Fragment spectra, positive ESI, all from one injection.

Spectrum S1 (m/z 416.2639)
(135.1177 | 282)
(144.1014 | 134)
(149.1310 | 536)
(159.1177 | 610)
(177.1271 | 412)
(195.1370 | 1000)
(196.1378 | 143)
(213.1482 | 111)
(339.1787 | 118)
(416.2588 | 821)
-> Low-mass fragments fit 159.1177 C12H15+, 135.1177 C10H15+. tR 4.2 min.

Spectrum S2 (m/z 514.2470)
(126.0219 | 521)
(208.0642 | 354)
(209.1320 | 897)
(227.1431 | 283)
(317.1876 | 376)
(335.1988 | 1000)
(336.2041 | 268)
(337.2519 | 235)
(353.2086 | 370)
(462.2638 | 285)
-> Unknown. tR 3.8 min.

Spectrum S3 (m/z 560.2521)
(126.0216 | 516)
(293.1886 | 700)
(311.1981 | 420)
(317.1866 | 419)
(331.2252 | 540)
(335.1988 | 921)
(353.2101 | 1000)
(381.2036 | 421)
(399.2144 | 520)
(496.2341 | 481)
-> Losses from the precursor: CH2O2 + H2O to 496.2341. tR 3.7 min.

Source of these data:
Source given for the study: animalia
Acquired on: maXis
Preparation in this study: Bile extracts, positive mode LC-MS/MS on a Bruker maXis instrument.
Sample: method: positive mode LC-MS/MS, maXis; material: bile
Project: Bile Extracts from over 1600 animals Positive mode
